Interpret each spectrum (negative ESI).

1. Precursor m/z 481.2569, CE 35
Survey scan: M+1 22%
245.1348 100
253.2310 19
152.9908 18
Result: Tentative composition C22H42O9P-. This scan alone may not settle the call. RT = 3773 s

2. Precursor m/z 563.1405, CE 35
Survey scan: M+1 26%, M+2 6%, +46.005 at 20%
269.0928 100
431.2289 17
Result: The ion is C26H27O14-. This scan alone may not settle the call. Much of the strong signal is not assigned to this ion. RT = 3774 s

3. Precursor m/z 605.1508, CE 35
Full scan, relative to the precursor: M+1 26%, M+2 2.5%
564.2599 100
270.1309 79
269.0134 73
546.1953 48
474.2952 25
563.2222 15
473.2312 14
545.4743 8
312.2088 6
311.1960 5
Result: Tentative composition C28H29O15-. This scan alone may not settle the call. Much of the strong signal is not assigned to this ion. RT = 3776 s

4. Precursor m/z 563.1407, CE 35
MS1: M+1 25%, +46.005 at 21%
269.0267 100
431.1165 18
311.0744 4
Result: Tentative composition C26H27O14-. This scan alone may not settle the call. RT = 3779 s

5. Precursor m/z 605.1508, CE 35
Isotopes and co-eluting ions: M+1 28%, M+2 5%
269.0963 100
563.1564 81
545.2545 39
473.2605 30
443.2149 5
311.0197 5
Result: Tentative composition C28H29O15-. This scan alone may not settle the call. Much of the strong signal is not assigned to this ion. RT = 3781 s

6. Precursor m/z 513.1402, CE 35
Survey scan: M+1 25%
349.1798 100
163.0548 45 C13H7-
469.1926 33
495.4882 8
338.1636 7
467.3098 6
337.3536 5
367.1541 5 C22H23O5- (loss of C4H2O6)
470.6772 5
Result: Likely formula C26H26O11 ([M-H]-, ion C26H25O11-). This scan alone may not settle the call. (p = 0.91). RT = 3782 s

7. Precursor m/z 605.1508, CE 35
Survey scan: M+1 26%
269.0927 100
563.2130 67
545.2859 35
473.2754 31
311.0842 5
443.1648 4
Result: The ion is C28H29O15-. This scan alone may not settle the call. Much of the strong signal is not assigned to this ion. RT = 3784 s

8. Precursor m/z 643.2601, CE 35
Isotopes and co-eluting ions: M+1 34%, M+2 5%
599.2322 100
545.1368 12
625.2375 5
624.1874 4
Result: Candidate ion formulas, none certain: C30H43O15-, score 0.25. RT = 3794 s

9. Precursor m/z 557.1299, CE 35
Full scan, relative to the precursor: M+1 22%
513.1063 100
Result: Candidate ion formulas, none certain: C27H25O13-, score 0.81. Top candidate: [M-H]- of C27H26O13. RT = 3798 s

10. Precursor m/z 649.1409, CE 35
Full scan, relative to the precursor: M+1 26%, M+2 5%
605.1495 100 C28H29O15- (loss of CO2)
Result: Tentative composition C29H29O17-. (p = 0.59). RT = 3799 s.
Possible structures for C29H30O17 [M-H]- (probability): Malonylapiin, O=C(O)CC(=O)OCC1OC(Oc2cc(O)c3c(=O)cc(-c4ccc(O)cc4)oc3c2)C(OC2OCC(O)(CO)C2O)C(O)C1O 14%; other 86%

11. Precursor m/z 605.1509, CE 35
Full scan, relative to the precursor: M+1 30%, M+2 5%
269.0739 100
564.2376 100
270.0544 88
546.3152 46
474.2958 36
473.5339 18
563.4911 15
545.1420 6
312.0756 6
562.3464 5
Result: Tentative composition C28H29O15-. Much of the strong signal is not assigned to this ion. RT = 3803 s

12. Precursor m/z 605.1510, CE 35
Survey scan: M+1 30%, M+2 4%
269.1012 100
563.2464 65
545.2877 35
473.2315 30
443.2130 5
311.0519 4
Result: Tentative composition C28H29O15-. This scan alone may not settle the call. Much of the strong signal is not assigned to this ion. RT = 3805 s

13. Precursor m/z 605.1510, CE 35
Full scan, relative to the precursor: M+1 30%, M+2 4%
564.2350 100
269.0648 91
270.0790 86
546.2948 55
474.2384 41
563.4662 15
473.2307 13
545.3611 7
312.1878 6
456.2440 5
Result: Tentative composition C28H29O15-. Much of the strong signal is not assigned to this ion. RT = 3806 s

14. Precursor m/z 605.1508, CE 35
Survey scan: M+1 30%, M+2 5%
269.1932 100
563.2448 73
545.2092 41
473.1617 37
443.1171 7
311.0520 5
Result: Tentative composition C28H29O15-. This scan alone may not settle the call. Much of the strong signal is not assigned to this ion. RT = 3808 s

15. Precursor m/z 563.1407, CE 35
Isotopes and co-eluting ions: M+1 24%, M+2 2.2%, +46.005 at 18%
269.0302 100 C11H9O8-
431.1580 20
Result: Tentative composition C26H27O14-. (p = 0.67). RT = 3812 s

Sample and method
Listed for the study as a whole: Petroselinum crispum, blank sample
Mass spectrometer: LTQ-FT (Thermo Fisher Scientific)
Run details: organism: Petroselinum crispum; tissue: shoot; cultivar: Paramount
Data set: LC-MS analysis of parsley
